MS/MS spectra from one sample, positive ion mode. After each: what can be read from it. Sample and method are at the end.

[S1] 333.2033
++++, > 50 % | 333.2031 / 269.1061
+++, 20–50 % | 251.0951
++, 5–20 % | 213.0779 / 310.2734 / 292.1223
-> The ion is C18H30NaO4+. This ion alone may not settle the call. RT = 356 s

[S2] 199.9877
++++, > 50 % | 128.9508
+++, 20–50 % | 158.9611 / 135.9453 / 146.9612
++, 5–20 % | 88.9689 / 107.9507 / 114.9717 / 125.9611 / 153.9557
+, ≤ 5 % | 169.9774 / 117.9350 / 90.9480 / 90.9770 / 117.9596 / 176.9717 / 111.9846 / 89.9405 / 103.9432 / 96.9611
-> Reads as inorganic or metal-containing ion. Estimated probability 0.80. RT = 357 s

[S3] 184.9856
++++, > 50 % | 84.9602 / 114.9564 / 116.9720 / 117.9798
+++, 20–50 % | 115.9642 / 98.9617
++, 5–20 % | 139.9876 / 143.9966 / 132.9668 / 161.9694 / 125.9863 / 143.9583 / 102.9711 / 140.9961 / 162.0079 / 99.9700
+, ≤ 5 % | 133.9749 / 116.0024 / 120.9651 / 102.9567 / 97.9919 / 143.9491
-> Reads as inorganic or metal-containing ion. Estimated probability 0.80. RT = 358 s

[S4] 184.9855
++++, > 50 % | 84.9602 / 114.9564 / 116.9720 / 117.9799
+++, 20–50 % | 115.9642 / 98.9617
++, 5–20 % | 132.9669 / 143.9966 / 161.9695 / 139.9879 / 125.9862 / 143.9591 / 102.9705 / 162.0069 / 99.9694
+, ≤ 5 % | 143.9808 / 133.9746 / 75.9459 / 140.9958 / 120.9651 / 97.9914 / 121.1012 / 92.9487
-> Reads as inorganic or metal-containing ion. Estimated probability 0.80. RT = 363 s

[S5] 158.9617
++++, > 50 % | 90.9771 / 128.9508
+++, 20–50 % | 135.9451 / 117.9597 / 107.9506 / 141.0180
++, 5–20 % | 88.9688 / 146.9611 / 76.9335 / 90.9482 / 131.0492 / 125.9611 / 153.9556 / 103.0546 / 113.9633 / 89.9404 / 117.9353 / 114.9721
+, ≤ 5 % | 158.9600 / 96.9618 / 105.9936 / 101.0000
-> Reads as inorganic or metal-containing ion. Estimated probability 0.80. RT = 367 s

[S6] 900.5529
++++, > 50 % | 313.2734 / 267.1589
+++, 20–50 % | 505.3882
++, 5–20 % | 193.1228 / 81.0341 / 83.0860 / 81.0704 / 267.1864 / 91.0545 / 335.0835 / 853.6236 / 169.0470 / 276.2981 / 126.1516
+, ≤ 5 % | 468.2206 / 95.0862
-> By mass alone: 91.0545 C7H7+, 83.0860 C6H11+, 81.0704 C6H9+. No formula scored well. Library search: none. RT = 371 s

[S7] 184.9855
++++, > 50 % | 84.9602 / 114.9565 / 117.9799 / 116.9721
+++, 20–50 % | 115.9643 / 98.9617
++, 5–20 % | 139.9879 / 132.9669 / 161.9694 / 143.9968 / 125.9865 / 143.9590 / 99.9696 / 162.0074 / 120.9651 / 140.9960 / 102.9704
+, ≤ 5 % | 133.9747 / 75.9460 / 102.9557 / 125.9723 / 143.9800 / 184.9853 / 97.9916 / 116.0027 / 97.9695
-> Reads as inorganic or metal-containing ion. Estimated probability 0.80. RT = 374 s

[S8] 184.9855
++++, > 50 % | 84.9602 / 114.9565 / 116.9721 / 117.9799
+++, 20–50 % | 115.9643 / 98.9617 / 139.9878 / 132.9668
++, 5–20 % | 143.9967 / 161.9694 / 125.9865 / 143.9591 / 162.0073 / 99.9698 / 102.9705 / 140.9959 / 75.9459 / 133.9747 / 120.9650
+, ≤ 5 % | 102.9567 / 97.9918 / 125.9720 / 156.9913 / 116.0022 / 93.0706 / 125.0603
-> Reads as inorganic or metal-containing ion. Estimated probability 0.80. RT = 379 s

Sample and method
Species: Stachytarpheta cayennensis
Mass spectrometer: Q Exactive
Preparation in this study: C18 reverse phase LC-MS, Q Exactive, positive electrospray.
Material: plant
Latitude and longitude as deposited: 21.64 N, 158.05 W
Extract: methanol-water (4:1)
Method: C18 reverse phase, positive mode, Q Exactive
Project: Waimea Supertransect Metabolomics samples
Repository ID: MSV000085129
